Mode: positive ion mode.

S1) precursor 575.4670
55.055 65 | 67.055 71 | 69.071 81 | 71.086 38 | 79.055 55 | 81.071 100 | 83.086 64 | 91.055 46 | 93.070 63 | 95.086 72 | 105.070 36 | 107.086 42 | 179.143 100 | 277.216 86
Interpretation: Tentative composition C36H63O5+. Confidence 0.78. Energy setting: 27.5.
Peak formulas, by exact mass: m/z 55.055 C4H7+; m/z 67.055 C5H7+; m/z 69.071 C5H9+; m/z 71.086 C5H11+; m/z 79.055 C6H7+; m/z 81.071 C6H9+; m/z 83.086 C6H11+; m/z 91.055 C7H7+; m/z 93.070 C7H9+; m/z 95.086 C7H11+; m/z 105.070 C8H9+; m/z 107.086 C8H11+; m/z 179.143 C12H19O+; m/z 277.216 C18H29O2+

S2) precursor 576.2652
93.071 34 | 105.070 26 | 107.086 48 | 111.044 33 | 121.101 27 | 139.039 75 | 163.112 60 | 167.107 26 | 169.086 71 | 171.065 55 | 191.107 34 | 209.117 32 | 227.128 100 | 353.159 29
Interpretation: Tentative composition C26H42NO13+. Confidence 0.84. Energy setting: 27.5.
Peak formulas, by exact mass: m/z 93.071 C7H9+; m/z 105.070 C8H9+; m/z 107.086 C8H11+; m/z 111.044 C6H7O2+; m/z 121.101 C9H13+; m/z 139.039 C7H7O3+; m/z 163.112 C11H15O+; m/z 167.107 C10H15O2+; m/z 169.086 C9H13O3+; m/z 171.065 C8H11O4+; m/z 191.107 C12H15O2+; m/z 209.117 C12H17O3+; m/z 227.128 C12H19O4+; m/z 353.159 C18H25O7+

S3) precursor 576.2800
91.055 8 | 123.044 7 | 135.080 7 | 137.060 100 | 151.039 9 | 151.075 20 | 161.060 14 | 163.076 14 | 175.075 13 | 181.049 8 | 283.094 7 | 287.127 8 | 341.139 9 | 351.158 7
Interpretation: Tentative composition C30H42NO10+. Confidence 0.63. Energy setting: 27.5.
Peak formulas, by exact mass: m/z 91.055 C7H7+; m/z 123.044 C7H7O2+; m/z 135.080 C9H11O+; m/z 137.060 C8H9O2+; m/z 151.039 C8H7O3+; m/z 151.075 C9H11O2+; m/z 161.060 C10H9O2+; m/z 163.076 C10H11O2+; m/z 175.075 C11H11O2+; m/z 181.049 C9H9O4+; m/z 341.139 C20H21O5+
Ranked candidates for C30H38O10 [M+NH4]+: COc1cc(CC(CO)C(CO)Cc2ccc(OC(CO)C(O)c3ccc(O)c(OC)c3)c(OC)c2)ccc1O: 0.44; something else: 0.56

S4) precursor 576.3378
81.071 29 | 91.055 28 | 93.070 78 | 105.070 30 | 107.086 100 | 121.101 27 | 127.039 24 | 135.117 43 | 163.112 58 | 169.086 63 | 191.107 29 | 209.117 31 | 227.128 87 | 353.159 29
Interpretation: Tentative composition C28H50NO11+. Confidence 0.84. Energy setting: 27.5.
Peak formulas, by exact mass: m/z 81.071 C6H9+; m/z 91.055 C7H7+; m/z 93.070 C7H9+; m/z 105.070 C8H9+; m/z 107.086 C8H11+; m/z 121.101 C9H13+; m/z 127.039 C6H7O3+; m/z 135.117 C10H15+; m/z 163.112 C11H15O+; m/z 169.086 C9H13O3+; m/z 191.107 C12H15O2+; m/z 209.117 C12H17O3+; m/z 227.128 C12H19O4+

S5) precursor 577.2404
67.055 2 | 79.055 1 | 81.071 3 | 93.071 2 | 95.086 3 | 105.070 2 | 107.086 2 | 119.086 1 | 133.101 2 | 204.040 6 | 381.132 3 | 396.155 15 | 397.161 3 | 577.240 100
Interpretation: Tentative composition C31H38NaO9+. Confidence 0.56. Energy setting: 27.5.
Peak formulas, by exact mass: m/z 67.055 C5H7+; m/z 79.055 C6H7+; m/z 81.071 C6H9+; m/z 93.071 C7H9+; m/z 95.086 C7H11+; m/z 105.070 C8H9+; m/z 107.086 C8H11+; m/z 119.086 C9H11+; m/z 133.101 C10H13+; m/z 204.040 C9H9NaO4+•; m/z 381.132 C20H22NaO6+; m/z 396.155 C21H25NaO6+•; m/z 397.161 C21H26NaO6+; m/z 577.240 C31H38NaO9+ (precursor)

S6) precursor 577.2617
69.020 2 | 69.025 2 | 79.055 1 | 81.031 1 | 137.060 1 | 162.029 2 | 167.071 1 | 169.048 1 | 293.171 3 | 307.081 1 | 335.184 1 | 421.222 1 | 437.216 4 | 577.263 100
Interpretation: Tentative composition C28H42NaO11+. Confidence 0.81. Energy setting: 27.5.
Peak formulas, by exact mass: m/z 79.055 C6H7+; m/z 81.031 C3H6NaO+; m/z 137.060 C8H9O2+; m/z 162.029 C7H7NaO3+•; m/z 167.071 C9H11O3+; m/z 169.048 C6H10NaO4+; m/z 307.081 C15H15O7+; m/z 335.184 C17H28NaO5+; m/z 421.222 C23H33O7+; m/z 577.263 C28H42NaO11+ (precursor)

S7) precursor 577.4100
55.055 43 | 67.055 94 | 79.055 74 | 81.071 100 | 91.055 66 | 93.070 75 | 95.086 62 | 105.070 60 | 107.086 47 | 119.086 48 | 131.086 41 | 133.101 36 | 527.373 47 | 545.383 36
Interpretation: Likely formula C34H56O7 ([M+H]+, ion C34H57O7+). Confidence 0.76. Energy setting: 27.5.
Peak formulas, by exact mass: m/z 55.055 C4H7+; m/z 67.055 C5H7+; m/z 79.055 C6H7+; m/z 81.071 C6H9+; m/z 91.055 C7H7+; m/z 93.070 C7H9+; m/z 95.086 C7H11+; m/z 105.070 C8H9+; m/z 107.086 C8H11+; m/z 119.086 C9H11+; m/z 131.086 C10H11+; m/z 133.101 C10H13+; m/z 527.373 C33H51O5+; m/z 545.383 C33H53O6+

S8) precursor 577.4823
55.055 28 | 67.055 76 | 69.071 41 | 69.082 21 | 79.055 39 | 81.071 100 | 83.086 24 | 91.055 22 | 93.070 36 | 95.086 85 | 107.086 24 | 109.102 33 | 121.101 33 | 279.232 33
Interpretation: Tentative composition C36H65O5+. This spectrum alone may not be enough to confirm it. Confidence 0.65. Energy setting: 27.5.
Peak formulas, by exact mass: m/z 55.055 C4H7+; m/z 67.055 C5H7+; m/z 69.071 C5H9+; m/z 79.055 C6H7+; m/z 81.071 C6H9+; m/z 83.086 C6H11+; m/z 91.055 C7H7+; m/z 93.070 C7H9+; m/z 95.086 C7H11+; m/z 107.086 C8H11+; m/z 109.102 C8H13+; m/z 121.101 C9H13+; m/z 279.232 C18H31O2+

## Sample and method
Organism listed for the study: Callistemon rigidus
MS platform: Q Exactive
Data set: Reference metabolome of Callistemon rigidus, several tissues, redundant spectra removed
